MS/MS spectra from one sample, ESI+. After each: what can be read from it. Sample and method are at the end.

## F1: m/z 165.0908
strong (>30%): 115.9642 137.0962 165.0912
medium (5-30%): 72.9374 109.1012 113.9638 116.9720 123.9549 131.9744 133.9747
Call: Best ion formula, uncertain: C10H13O2+. Some main peaks are unassigned, so the spectrum may be mixed. tR 7.6 min.

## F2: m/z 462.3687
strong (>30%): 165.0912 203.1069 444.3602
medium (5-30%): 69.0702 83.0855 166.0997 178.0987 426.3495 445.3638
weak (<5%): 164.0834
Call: Losses from the precursor: H2O to 444.3602, 2 H2O to 426.3495. Candidate ion formulas, none certain: C27H48N3O3+, score 0.86; C25H53NO4P+, score 0.13. If right, neutral C27H47N3O3, [M+H]+. Assuming C27H48N3O3+: fragment formulas: 444.3602 C27H46N3O2+, 426.3495 C27H44N3O+, 203.1069 C13H15O2+, 165.0912 C10H13O2+, 83.0855 C6H11+, 69.0702 C5H9+. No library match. tR 7.6 min.

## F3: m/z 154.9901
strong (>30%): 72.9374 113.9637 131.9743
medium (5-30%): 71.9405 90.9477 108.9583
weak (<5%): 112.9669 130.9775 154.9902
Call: Likely inorganic or metal-containing ion. Confidence 0.80. tR 7.6 min.

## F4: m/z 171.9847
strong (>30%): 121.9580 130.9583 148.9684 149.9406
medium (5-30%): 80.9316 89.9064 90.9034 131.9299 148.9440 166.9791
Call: Likely inorganic or metal-containing ion. Confidence 0.80. tR 7.6 min.

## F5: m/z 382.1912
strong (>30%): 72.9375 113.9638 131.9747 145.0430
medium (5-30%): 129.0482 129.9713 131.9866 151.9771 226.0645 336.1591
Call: Reads as iron adduct ion (FeC18H34N2O3+). A better scan would help confirm this. Confidence 0.73. tR 7.6 min.

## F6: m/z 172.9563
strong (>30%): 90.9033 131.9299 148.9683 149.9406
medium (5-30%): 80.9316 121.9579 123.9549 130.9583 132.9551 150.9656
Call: Likely inorganic or metal-containing ion. Confidence 0.80. tR 7.6 min.

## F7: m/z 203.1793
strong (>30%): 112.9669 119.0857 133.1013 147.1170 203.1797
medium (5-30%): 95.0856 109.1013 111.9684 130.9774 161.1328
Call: The ion is C15H23+. Confidence 1.00. tR 7.7 min.
Peaks:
- 203.1797 C15H23+ precursor
- 161.1328 C12H17+ (C3H6 lost)
- 147.1170 C11H15+ (C4H8 lost)
- 133.1013 C10H13+ (C5H10 lost)
- 119.0857 C9H11+ (C6H12 lost)
- 109.1013 C8H13+ (C7H10 lost)
- 95.0856 C7H11+

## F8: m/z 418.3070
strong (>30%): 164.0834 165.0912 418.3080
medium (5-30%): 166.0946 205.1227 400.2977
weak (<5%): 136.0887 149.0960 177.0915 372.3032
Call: Losses from the precursor: H2O to 400.2977. Candidate ion formulas, none certain: C24H40N3O3+, score 0.67; C22H45NO4P+, score 0.31. If right, neutral C24H39N3O3, [M+H]+. Assuming C24H40N3O3+: assigned ions: 400.2977 C24H38N3O2+, 372.3032 C23H38N3O+, 205.1227 C13H17O2+, 177.0915 C11H13O2+, 165.0912 C10H13O2+. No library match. tR 7.7 min.

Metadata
Sample origin: Homo sapiens
Acquired on: Q Exactive
Preparation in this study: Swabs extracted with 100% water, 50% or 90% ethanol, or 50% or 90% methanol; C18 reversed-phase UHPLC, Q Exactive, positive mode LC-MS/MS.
Method: C18 RP-UHPLC Q Exactive positive
Material: feces
Project: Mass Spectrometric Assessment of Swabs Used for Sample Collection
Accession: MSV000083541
